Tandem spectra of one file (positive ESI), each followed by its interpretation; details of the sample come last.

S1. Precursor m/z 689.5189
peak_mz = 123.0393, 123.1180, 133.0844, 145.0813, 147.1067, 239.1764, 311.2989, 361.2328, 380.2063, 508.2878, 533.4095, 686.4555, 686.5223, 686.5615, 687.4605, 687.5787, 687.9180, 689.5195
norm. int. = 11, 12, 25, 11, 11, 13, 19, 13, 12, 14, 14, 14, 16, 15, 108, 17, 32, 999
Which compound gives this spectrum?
Ion formula C36H74NaO10+; adduct and structure open. This ion alone may not settle the call. tR 8.2 min.

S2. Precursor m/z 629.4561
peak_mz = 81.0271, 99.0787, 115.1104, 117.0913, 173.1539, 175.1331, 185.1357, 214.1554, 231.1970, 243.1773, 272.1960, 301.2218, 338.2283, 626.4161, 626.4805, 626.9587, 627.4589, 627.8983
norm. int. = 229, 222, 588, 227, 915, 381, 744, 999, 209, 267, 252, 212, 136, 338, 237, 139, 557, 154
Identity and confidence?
Fragments with one fitting formula: 173.1539 C10H21O2+, 117.0913 C6H13O2+. tR 8.5 min.

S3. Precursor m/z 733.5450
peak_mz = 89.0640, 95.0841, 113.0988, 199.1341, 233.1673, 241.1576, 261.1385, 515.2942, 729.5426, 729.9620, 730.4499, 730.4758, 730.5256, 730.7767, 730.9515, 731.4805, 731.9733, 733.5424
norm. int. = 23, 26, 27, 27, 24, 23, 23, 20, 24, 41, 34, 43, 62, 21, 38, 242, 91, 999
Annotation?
Tentative composition C38H78NaO11+. This ion alone may not settle the call. tR 8.2 min.

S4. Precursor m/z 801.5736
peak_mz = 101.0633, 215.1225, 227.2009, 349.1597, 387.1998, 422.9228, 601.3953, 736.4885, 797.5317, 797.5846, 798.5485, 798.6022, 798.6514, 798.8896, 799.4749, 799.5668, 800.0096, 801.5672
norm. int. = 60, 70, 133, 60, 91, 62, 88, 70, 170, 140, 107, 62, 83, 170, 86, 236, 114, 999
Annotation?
Tentative composition C42H82NaO12+. This scan alone may not settle the call. tR 8.7 min.

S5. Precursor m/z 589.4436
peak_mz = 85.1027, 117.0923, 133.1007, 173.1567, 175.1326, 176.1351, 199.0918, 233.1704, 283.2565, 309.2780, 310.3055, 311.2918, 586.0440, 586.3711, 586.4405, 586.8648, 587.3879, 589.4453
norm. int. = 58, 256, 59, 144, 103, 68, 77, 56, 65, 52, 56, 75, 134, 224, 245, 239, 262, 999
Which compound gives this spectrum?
Fragments with one fitting formula: 133.1007 C10H13+. tR 8.4 min.

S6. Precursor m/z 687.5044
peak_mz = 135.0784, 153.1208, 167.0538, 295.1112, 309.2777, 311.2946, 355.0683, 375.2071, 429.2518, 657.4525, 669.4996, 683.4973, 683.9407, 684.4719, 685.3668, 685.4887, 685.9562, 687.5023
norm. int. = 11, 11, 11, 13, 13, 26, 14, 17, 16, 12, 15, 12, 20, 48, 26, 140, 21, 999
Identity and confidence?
Not annotated. tR 8.4 min.

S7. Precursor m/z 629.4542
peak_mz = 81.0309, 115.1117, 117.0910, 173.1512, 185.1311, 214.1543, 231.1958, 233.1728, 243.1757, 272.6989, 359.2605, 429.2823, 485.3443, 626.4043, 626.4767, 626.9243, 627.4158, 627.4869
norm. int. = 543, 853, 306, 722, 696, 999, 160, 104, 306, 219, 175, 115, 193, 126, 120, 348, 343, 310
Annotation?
Fragments with one fitting formula: 117.0910 C6H13O2+, 115.1117 C7H15O+. tR 8.5 min.

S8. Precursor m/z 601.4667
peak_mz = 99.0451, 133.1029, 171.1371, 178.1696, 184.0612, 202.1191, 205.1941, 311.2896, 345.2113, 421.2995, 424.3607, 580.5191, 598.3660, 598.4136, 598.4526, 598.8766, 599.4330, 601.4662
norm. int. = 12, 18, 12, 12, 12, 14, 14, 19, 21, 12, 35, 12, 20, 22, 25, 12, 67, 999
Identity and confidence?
Tentative composition C32H66NaO8+. This ion alone may not settle the call. tR 8.3 min.

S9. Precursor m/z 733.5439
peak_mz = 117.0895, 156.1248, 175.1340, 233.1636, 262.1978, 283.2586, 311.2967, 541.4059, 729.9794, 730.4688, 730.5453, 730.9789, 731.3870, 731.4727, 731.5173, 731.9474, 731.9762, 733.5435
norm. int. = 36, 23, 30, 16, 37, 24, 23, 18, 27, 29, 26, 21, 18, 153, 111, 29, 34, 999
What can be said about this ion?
Tentative composition C38H78NaO11+. This ion alone may not settle the call. tR 8.2 min.

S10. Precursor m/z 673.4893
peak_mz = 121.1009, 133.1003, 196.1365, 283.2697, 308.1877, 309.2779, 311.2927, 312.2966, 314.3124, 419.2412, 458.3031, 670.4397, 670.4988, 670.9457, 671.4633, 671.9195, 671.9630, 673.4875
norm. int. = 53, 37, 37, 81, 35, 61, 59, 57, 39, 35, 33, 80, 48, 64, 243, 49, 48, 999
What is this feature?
Fragments with one fitting formula: 133.1003 C10H13+, 121.1009 C9H13+. tR 8.2 min.

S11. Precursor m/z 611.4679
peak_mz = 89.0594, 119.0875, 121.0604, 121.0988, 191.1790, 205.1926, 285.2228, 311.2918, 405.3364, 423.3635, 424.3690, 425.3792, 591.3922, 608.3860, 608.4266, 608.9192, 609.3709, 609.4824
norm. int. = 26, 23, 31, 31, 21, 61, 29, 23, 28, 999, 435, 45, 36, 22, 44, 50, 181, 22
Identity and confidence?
Tentative composition C39H63O5+. This scan alone may not settle the call. tR 8.5 min.

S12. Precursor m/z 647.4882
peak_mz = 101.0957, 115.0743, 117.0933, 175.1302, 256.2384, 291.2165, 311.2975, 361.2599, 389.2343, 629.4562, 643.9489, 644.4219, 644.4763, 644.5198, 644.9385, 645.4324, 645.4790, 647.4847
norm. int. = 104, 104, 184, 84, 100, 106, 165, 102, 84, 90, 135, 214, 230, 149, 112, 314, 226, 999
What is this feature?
Fragments with one fitting formula: 101.0957 C6H13O+. tR 8.6 min.

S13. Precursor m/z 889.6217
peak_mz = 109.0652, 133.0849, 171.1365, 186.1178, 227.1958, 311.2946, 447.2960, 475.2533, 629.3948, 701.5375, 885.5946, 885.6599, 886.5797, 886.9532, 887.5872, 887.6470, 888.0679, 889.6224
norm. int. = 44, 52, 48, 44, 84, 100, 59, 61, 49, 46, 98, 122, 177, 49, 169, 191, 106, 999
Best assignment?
Tentative composition C46H90NaO14+. This scan alone may not settle the call. tR 8.6 min.

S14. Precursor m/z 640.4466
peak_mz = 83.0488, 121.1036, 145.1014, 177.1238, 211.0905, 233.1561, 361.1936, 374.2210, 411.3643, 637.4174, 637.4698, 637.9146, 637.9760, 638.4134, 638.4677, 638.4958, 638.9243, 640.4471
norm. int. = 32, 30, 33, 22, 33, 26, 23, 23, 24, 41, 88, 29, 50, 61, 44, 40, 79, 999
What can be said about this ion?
Fragments with one fitting formula: 145.1014 C11H13+, 83.0488 C5H7O+. tR 8.5 min.

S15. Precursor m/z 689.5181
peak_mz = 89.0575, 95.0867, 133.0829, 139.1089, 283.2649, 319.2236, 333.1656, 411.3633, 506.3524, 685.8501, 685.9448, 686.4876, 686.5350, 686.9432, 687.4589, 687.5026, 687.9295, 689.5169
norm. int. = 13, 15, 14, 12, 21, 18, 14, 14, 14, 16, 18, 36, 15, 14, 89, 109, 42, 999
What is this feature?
Ion formula C36H74NaO10+; adduct and structure open. This ion alone may not settle the call. tR 8.2 min.

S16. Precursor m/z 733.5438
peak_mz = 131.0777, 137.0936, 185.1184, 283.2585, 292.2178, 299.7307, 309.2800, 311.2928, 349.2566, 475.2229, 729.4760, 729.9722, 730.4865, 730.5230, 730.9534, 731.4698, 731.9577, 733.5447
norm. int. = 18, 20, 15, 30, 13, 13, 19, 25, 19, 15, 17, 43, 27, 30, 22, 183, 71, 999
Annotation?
Tentative composition C38H78NaO11+. This ion alone may not settle the call. tR 8.2 min.

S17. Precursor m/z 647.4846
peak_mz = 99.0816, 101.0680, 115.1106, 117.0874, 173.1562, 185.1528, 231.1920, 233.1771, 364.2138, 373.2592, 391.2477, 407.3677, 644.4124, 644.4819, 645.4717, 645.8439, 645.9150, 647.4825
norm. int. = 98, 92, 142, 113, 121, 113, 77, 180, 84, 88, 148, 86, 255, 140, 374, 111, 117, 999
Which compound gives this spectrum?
No annotation. tR 8.7 min.

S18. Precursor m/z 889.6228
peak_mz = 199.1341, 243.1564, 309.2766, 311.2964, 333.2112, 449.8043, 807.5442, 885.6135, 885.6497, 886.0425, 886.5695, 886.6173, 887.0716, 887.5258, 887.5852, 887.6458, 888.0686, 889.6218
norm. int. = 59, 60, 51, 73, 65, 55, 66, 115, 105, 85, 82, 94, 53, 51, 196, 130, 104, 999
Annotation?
Tentative composition C46H90NaO14+. This scan alone may not settle the call. tR 8.6 min.

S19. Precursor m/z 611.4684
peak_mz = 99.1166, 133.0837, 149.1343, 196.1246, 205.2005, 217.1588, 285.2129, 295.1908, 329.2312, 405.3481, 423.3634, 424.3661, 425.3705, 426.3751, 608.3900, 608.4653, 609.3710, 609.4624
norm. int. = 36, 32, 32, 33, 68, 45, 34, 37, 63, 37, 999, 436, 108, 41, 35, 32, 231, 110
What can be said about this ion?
Tentative composition C39H63O5+. This scan alone may not settle the call. tR 8.5 min.

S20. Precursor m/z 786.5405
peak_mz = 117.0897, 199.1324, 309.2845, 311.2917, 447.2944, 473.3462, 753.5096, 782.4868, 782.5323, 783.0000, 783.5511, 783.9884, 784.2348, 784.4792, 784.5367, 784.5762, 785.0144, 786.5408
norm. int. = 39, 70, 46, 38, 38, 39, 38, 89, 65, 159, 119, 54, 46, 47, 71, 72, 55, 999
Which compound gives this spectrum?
Tentative composition C46H77NO7P+. This scan alone may not settle the call. tR 8.3 min.

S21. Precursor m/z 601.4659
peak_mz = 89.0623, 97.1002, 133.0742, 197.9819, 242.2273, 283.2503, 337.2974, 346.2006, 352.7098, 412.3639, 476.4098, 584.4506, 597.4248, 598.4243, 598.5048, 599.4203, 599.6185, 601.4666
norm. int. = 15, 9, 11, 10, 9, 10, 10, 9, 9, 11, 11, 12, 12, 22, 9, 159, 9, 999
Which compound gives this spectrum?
Tentative composition C32H66NaO8+. This ion alone may not settle the call. tR 8.2 min.

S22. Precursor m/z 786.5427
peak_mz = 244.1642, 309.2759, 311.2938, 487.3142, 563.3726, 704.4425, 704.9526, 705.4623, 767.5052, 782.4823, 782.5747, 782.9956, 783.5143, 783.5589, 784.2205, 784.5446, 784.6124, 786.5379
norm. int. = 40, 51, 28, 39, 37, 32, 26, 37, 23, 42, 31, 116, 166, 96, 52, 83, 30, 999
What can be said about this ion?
Tentative composition C46H77NO7P+. This scan alone may not settle the call. tR 8.2 min.

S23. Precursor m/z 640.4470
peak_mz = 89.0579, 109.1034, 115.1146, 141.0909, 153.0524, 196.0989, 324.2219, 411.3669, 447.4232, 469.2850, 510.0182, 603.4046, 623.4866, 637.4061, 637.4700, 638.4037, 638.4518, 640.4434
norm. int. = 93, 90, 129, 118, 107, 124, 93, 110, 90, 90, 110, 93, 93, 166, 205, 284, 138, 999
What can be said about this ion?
Fragments with one fitting formula: 141.0909 C8H13O2+. tR 8.5 min.

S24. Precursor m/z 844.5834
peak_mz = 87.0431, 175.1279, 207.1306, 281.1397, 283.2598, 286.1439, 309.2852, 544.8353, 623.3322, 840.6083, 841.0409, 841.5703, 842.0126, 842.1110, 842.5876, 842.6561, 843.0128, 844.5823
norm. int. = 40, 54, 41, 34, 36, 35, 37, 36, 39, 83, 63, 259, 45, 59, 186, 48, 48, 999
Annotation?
Tentative composition C47H84NNaO8P+. This ion alone may not settle the call. tR 8.6 min.

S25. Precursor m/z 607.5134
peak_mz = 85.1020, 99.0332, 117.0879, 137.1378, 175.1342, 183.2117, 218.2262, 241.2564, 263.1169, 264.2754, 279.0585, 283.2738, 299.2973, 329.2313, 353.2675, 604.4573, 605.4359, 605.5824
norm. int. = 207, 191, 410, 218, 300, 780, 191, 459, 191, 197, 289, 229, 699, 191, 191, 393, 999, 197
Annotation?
No confident match or formula. tR 8.6 min.
